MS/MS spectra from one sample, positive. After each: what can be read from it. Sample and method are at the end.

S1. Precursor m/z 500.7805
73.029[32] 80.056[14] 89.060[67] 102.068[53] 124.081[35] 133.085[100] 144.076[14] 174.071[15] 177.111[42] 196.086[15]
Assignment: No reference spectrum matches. Formula: undetermined. Low-mass fragments fit 89.060 C4H9O2+. Observed at 4.4 min.

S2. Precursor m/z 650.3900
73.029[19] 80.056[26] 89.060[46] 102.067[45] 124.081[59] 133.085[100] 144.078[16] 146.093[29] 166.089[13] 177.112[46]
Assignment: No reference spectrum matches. Formula: undetermined. Low-mass fragments fit 89.060 C4H9O2+, 73.029 C3H5O2+. Observed at 5.1 min.

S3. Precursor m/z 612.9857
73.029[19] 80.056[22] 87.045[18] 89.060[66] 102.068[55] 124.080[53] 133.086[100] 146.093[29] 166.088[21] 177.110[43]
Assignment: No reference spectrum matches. Formula: undetermined. Low-mass fragments fit 89.060 C4H9O2+. Observed at 5.0 min.

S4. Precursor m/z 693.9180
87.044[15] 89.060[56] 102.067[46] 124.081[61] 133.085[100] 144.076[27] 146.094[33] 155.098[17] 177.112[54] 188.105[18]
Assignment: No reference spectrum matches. Formula: undetermined. Low-mass fragments fit 89.060 C4H9O2+, 87.044 C4H7O2+. Observed at 5.1 min.

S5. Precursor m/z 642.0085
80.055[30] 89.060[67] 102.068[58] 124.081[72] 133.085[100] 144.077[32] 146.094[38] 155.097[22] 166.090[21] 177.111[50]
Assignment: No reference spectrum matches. Formula: undetermined. Low-mass fragments fit 89.060 C4H9O2+. Observed at 5.0 min.

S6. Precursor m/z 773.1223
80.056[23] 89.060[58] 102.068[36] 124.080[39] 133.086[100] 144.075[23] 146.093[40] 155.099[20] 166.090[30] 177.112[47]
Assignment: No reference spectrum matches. Formula: undetermined. Low-mass fragments fit 89.060 C4H9O2+. Observed at 5.0 min.

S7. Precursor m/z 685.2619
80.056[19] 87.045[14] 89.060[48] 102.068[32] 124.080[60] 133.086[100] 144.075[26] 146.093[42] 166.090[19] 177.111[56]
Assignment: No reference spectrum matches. Formula: undetermined. Observed at 5.0 min.

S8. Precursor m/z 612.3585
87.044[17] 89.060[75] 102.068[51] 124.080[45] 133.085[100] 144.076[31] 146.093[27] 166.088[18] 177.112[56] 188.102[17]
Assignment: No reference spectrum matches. Formula: undetermined. Low-mass fragments fit 89.060 C4H9O2+, 87.044 C4H7O2+. Observed at 5.0 min.

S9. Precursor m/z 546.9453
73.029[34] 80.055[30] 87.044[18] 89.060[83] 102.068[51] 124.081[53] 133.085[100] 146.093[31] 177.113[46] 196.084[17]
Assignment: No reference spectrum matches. Formula: undetermined. Low-mass fragments fit 89.060 C4H9O2+, 87.044 C4H7O2+. Observed at 4.9 min.

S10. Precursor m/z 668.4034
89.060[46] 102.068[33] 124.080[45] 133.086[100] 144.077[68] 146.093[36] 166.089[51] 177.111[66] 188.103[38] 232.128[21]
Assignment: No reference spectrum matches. Formula: undetermined. Observed at 5.0 min.

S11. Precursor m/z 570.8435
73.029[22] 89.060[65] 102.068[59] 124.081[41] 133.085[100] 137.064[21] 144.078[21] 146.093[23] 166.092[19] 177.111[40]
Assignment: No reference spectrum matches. Formula: undetermined. Low-mass fragments fit 89.060 C4H9O2+, 73.029 C3H5O2+. Observed at 5.0 min.

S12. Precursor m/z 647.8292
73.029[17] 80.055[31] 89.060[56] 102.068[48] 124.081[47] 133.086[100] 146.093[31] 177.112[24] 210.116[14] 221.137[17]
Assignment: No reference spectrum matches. Formula: undetermined. Low-mass fragments fit 89.060 C4H9O2+. Observed at 5.1 min.

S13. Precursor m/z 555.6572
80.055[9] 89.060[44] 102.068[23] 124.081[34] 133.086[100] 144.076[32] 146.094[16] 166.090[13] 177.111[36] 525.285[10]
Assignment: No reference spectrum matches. Formula: undetermined. Low-mass fragments fit 89.060 C4H9O2+. Observed at 4.3 min.

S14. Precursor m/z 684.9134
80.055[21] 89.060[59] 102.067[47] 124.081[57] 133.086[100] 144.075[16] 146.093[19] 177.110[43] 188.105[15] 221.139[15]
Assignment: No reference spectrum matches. Formula: undetermined. Low-mass fragments fit 89.060 C4H9O2+. Observed at 5.1 min.

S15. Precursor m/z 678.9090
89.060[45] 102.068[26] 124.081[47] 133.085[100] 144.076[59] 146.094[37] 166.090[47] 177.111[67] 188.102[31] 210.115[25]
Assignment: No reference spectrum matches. Formula: undetermined. Observed at 5.0 min.

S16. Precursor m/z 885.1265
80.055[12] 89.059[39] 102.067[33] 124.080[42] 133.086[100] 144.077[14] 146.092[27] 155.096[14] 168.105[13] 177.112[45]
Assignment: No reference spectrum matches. Formula: undetermined. Low-mass fragments fit 89.059 C4H9O2+. Observed at 5.0 min.

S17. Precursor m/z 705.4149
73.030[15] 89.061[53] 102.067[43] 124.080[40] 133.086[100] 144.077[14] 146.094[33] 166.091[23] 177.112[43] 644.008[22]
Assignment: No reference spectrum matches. Formula: undetermined. Observed at 5.0 min.

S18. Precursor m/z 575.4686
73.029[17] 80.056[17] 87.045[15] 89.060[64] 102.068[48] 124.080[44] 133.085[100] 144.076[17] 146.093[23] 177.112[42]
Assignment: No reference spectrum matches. Formula: undetermined. Low-mass fragments fit 89.060 C4H9O2+. Observed at 5.0 min.

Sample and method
Source: Homo sapiens
Acquired on: impact
Study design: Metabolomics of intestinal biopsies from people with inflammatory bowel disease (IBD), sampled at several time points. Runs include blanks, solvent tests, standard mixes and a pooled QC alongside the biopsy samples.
Material: intestinal biopsy
Clinical group: inflammatory bowel disease
